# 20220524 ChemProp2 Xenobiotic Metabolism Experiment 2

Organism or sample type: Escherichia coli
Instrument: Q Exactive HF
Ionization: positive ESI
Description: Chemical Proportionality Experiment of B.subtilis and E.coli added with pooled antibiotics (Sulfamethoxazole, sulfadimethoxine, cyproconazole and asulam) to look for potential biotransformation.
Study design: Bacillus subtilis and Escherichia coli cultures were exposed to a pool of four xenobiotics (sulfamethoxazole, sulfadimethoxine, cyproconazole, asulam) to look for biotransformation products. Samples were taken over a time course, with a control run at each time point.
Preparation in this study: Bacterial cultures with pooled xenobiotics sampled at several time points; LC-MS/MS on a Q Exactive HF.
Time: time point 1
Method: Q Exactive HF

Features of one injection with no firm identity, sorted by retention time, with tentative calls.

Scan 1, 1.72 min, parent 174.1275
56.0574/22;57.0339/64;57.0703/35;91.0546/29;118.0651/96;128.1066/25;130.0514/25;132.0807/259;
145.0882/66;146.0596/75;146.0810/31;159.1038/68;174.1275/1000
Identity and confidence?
[M+H]+ of C12H15N, probably 2,2,4-Trimethyl-1,2-dihydroquinoline, CC1=CC(C)(C)Nc2ccccc21.
Chance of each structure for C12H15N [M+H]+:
- 76% 2,2,4-Trimethyl-1,2-dihydroquinoline, CC1=CC(C)(C)Nc2ccccc21
- 24% other
Assigned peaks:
- 57.0703: C4H9+ (C8H7N lost)
- 91.0546: C7H7+ (C5H9N lost)
- 118.0651: C8H8N+ (C4H8 lost)
- 132.0807: C9H10N+ (C3H6 lost)
- 145.0882: C10H11N+•
- 159.1038: C11H13N+•
- 174.1275: C12H16N+ precursor

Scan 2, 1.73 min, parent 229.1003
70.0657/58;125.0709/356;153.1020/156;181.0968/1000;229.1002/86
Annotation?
Tentatively cyclo(methionylpropyl), CSCCC1NC(=O)C2CCCN2C1=O or a related isomer (C10H16N2O2S, [M+H]+).
Chance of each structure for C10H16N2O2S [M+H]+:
- 60% cyclo(methionylpropyl), CSCCC1NC(=O)C2CCCN2C1=O
- 40% other
Assigned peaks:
- 70.0657: C4H8N+ (C6H9NO2S lost)
- 125.0709: C6H9N2O+ (C4H8OS lost)
- 153.1020: C8H13N2O+ (C2H4OS lost)
- 181.0968: C9H13N2O2+ (CH4S lost)
- 229.1002: C10H17N2O2S+ precursor

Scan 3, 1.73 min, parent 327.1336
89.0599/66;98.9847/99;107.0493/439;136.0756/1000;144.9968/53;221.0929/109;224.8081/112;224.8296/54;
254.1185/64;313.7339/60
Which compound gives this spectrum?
[M+H]+ of C18H18N2O4; probably O=C1NC(Cc2ccc(O)cc2)C(=O)NC1Cc1ccc(O)cc1 or a near isomer. Class: Carboxylic acids and derivatives.
Chance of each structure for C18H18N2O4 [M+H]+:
- 79% O=C1NC(Cc2ccc(O)cc2)C(=O)NC1Cc1ccc(O)cc1
- 21% other
Assigned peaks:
- 107.0493: C7H7O+
- 136.0756: C8H10NO+ (C10H9NO3 lost)
- 221.0929: C11H13N2O3+ (C7H6O lost)
- 254.1185: C16H16NO2+ (C2H3NO2 lost)

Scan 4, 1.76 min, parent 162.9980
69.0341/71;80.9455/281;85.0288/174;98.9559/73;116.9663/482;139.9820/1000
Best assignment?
Reads as inorganic or metal-containing ion. This scan alone may not settle the call.

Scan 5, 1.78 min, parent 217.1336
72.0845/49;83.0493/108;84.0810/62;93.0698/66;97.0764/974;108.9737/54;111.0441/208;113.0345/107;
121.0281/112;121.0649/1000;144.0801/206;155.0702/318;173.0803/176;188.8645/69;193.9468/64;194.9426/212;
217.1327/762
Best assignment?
The ion is C13H17N2O+. This scan alone may not settle the call.
Assigned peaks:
- 83.0493: C5H7O+ (C8H10N2 lost)
- 84.0810: C5H10N+ (C8H7NO lost)
- 93.0698: C7H9+ (C6H8N2O lost)
- 97.0764: C5H9N2+ (C8H8O lost)
- 121.0649: C8H9O+ (C5H8N2 lost)
- 144.0801: C10H10N+ (C3H7NO lost)
- 217.1327: C13H17N2O+ precursor

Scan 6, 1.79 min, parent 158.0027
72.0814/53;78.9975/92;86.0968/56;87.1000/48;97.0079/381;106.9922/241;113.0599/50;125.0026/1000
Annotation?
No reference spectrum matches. Formula: undetermined.

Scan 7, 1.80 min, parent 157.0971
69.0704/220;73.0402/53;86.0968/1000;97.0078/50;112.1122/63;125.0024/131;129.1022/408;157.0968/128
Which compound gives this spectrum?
C7H13N2O2+; most likely C7H12N2O2 as [M+H]+. No structure assigned.
Chance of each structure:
- 14% 5-isobutylhydantoin, CC(C)CC1NC(=O)NC1=O as [M+H]+
- 5% 5-butan-2-ylimidazolidine-2,4-dione, CCC(C)C1NC(=O)NC1=O as [M+H]+
- 4% CC(C)CC(NC(N)=O)C(=O)O as [M+H-H2O]+
- 77% other
Assigned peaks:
- 69.0704: C5H9+ (C2H4N2O2 lost)
- 73.0402: C2H5N2O+ (C5H8O lost)
- 86.0968: C5H12N+ (C2HNO2 lost)
- 129.1022: C6H13N2O+ (CO lost)
- 157.0968: C7H13N2O2+ precursor

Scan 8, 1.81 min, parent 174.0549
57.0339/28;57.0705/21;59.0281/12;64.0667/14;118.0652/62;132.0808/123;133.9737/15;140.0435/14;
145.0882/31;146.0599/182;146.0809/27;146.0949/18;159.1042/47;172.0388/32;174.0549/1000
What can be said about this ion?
Best ion formula, uncertain: C10H8NO2+.

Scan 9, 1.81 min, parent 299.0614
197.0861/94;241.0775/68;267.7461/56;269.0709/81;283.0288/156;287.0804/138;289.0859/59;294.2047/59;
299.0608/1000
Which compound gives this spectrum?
Reads as metal adduct ion. This scan alone may not settle the call.

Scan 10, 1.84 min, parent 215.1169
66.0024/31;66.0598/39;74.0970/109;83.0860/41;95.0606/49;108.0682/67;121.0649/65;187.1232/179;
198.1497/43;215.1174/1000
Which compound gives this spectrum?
C13H15N2O+; most likely C13H14N2O as [M+H]+. No structure assigned.
Assigned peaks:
- 83.0860: C6H11+ (C7H4N2O lost)
- 95.0606: C5H7N2+ (C8H8O lost)
- 108.0682: C6H8N2+•
- 121.0649: C8H9O+ (C5H6N2 lost)
- 187.1232: C12H15N2+ (CO lost)
- 215.1174: C13H15N2O+ precursor

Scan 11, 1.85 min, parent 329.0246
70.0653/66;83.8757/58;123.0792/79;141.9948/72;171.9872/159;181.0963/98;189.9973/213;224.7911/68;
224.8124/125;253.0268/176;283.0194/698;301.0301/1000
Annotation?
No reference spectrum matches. Formula: undetermined. Neutral losses: CO to 301.0301, CH2O2 to 283.0194. By mass alone: 70.0653 C4H8N+.

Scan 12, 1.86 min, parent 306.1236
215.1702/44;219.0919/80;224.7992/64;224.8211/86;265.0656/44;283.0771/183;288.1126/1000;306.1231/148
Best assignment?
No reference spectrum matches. Ranked ion formulas (unconfirmed): C18H16N3O2+ (score 0.84, explains 45%). The first would be C18H15N3O2 as [M+H]+. Assuming C18H16N3O2+: fragments: 288.1126 C18H14N3O+, 219.0919 C15H11N2+. Neutral losses: H2O to 288.1126.

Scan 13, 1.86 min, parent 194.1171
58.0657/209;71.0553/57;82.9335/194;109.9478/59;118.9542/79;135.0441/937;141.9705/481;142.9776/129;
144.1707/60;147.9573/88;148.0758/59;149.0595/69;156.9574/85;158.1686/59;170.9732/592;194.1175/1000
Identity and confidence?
The ion is C11H16NO2+. This scan alone may not settle the call.

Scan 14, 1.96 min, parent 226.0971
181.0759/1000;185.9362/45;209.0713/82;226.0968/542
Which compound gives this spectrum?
C13H12N3O+; most likely C13H11N3O as [M+H]+. No structure assigned.
Assigned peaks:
- 181.0759: C12H9N2+ (CH3NO lost)
- 209.0713: C13H9N2O+ (NH3 lost)
- 226.0968: C13H12N3O+ precursor

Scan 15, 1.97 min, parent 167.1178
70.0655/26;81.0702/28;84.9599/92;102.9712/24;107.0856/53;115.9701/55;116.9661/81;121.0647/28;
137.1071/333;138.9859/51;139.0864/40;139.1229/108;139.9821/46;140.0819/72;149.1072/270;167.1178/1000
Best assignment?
C9H15N2O+; most likely C9H14N2O as [M+H]+. No structure assigned.
Assigned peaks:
- 70.0655: C4H8N+ (C5H7NO lost)
- 81.0702: C6H9+ (C3H6N2O lost)
- 107.0856: C8H11+ (CH4N2O lost)
- 121.0647: C8H9O+ (CH6N2 lost)
- 137.1071: C8H13N2+ (CH2O lost)
- 139.0864: C7H11N2O+ (C2H4 lost)
- 139.1229: C8H15N2+ (CO lost)
- 149.1072: C9H13N2+ (H2O lost)
- 167.1178: C9H15N2O+ precursor

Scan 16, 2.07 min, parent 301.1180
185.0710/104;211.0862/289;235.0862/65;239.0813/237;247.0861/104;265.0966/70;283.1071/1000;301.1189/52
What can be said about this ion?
Tentatively 3,4,5-trihydroxy-1-(9H-pyrido[3,4-b]indol-1-yl)pentan-1-one, O=C(CC(O)C(O)CO)c1nccc2c1[nH]c1ccccc12 (C16H16N2O4, [M+H]+). Class: Harmala alkaloids.
Chance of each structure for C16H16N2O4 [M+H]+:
- 64% 3,4,5-trihydroxy-1-(9H-pyrido[3,4-b]indol-1-yl)pentan-1-one, O=C(CC(O)C(O)CO)c1nccc2c1[nH]c1ccccc12
- 3% 3,4,5-trihydroxy-2-(9H-pyrido[3,4-b]indol-1-yl)pentanal, O=CC(c1nccc2c1[nH]c1ccccc12)C(O)C(O)CO
- 33% other
Assigned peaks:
- 185.0710: C11H9N2O+ (C5H8O3 lost)
- 211.0862: C13H11N2O+ (C3H6O3 lost)
- 235.0862: C15H11N2O+ (CH6O3 lost)
- 239.0813: C14H11N2O2+ (C2H6O2 lost)
- 247.0861: C16H11N2O+ (3 H2O lost)
- 265.0966: C16H13N2O2+ (2 H2O lost)
- 283.1071: C16H15N2O3+ (H2O lost)
- 301.1189: C16H17N2O4+ precursor

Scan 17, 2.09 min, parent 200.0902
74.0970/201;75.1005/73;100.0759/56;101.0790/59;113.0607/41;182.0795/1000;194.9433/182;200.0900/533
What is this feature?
Best ion formula, uncertain: C12H11N2O+. What was isolated is the M+1 isotope of that ion.

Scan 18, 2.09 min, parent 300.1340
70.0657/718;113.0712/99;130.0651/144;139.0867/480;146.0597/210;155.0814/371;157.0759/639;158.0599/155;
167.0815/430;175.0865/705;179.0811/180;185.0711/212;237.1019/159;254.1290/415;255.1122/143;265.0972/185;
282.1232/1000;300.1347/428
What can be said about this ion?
Tentatively O=C1C2CC3(O)c4ccccc4NC3N2C(=O)C2CCCN12 or a related isomer (C16H17N3O3, [M+H]+). Class: Indoles and derivatives.
Chance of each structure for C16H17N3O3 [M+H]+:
- 53% O=C1C2CC3(O)c4ccccc4NC3N2C(=O)C2CCCN12
- 47% other
Assigned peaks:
- 70.0657: C4H8N+
- 113.0712: C5H9N2O+ (C11H9NO2 lost)
- 130.0651: C9H8N+ (C7H10N2O3 lost)
- 139.0867: C7H11N2O+ (C9H7NO2 lost)
- 146.0597: C9H8NO+ (C7H10N2O2 lost)
- 155.0814: C7H11N2O2+ (C9H7NO lost)
- 157.0759: C10H9N2+ (C6H9NO3 lost)
- 158.0599: C10H8NO+ (C6H10N2O2 lost)
- 167.0815: C8H11N2O2+ (C8H7NO lost)
- 175.0865: C10H11N2O+ (C6H7NO2 lost)
- 179.0811: C9H11N2O2+ (C7H7NO lost)
- 185.0711: C11H9N2O+ (C5H9NO2 lost)
- 237.1019: C15H13N2O+ (CH5NO2 lost)
- 254.1290: C15H16N3O+ (CH2O2 lost)
- 255.1122: C15H15N2O2+ (CH3NO lost)
- 265.0972: C16H13N2O2+ (H2O + NH3 lost)
- 282.1232: C16H16N3O2+ (H2O lost)
- 300.1347: C16H18N3O3+ precursor

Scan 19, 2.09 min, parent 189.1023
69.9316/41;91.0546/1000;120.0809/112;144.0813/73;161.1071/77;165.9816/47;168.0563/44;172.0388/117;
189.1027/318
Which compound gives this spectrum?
Best ion formula, uncertain: C11H13N2O+. Possibly formed in the source.
Assigned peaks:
- 91.0546: C7H7+ (C4H6N2O lost)
- 120.0809: C8H10N+ (C3H3NO lost)
- 144.0813: C10H10N+ (CH3NO lost)
- 161.1071: C10H13N2+ (CO lost)
- 189.1027: C11H13N2O+ precursor

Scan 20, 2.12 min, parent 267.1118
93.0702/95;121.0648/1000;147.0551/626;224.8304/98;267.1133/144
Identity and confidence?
C16H15N2O2+; most likely C16H14N2O2 as [M+H]+. No structure assigned.
Chance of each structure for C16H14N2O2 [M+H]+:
- 14% O=c1c2ccccc2ncn1CCc1ccc(O)cc1 (in silico)
- 6% 3-[2-(4-hydroxyphenyl)ethylimino]-1H-indol-2-one, O=C1Nc2ccccc2C1=NCCc1ccc(O)cc1
- 4% 4-(2-quinazolin-4-yloxyethyl)phenol, Oc1ccc(CCOc2ncnc3ccccc23)cc1
- 76% other
Assigned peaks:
- 93.0702: C7H9+ (C9H6N2O2 lost)
- 121.0648: C8H9O+ (C8H6N2O lost)
- 147.0551: C8H7N2O+ (C8H8O lost)
- 267.1133: C16H15N2O2+ precursor

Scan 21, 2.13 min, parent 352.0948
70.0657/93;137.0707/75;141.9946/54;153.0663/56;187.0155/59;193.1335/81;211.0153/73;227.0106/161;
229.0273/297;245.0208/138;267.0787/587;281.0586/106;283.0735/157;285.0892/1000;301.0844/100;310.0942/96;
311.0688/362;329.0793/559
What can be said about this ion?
Likely iron adduct ion: FeC14H22N3O4+. This scan alone may not settle the call.

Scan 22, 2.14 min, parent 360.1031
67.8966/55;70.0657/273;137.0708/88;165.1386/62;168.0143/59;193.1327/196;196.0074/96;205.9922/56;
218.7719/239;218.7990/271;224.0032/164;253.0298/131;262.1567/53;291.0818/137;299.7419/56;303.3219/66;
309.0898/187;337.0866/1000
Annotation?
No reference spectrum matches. Formula: undetermined. By mass alone: 137.0708 C7H9N2O+.

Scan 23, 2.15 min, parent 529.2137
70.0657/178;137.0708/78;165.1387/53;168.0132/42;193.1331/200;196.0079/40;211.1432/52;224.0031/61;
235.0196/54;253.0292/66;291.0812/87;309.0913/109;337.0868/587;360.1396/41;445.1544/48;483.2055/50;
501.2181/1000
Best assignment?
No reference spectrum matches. Formula: undetermined. By mass alone: 165.1387 C10H17N2+, 137.0708 C7H9N2O+.

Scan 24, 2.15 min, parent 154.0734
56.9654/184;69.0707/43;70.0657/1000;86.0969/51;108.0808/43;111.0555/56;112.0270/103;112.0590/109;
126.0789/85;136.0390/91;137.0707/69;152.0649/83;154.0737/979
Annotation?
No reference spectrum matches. Formula: undetermined. Neutral losses: C3H6 to 112.0270. By mass alone: 137.0707 C7H9N2O+, 111.0555 C5H7N2O+.

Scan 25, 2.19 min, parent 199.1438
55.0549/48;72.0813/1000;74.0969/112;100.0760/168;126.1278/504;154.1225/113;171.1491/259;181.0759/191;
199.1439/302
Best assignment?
Tentatively 3,6-Diisopropylpiperazine-2,5-dione, CC(C)C1NC(=O)C(C(C)C)NC1=O or a related isomer (C10H18N2O2, [M+H]+). Class: Carboxylic acids and derivatives.
Chance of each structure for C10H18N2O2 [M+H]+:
- 51% 3,6-Diisopropylpiperazine-2,5-dione, CC(C)C1NC(=O)C(C(C)C)NC1=O
- 49% other
Assigned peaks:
- 55.0549: C4H7+ (C6H12N2O2 lost)
- 72.0813: C4H10N+ (C6H9NO2 lost)
- 74.0969: C4H12N+ (C6H7NO2 lost)
- 100.0760: C5H10NO+ (C5H9NO lost)
- 126.1278: C8H16N+ (C2H3NO2 lost)
- 154.1225: C9H16NO+ (CH3NO lost)
- 171.1491: C9H19N2O+ (CO lost)
- 199.1439: C10H19N2O2+ precursor
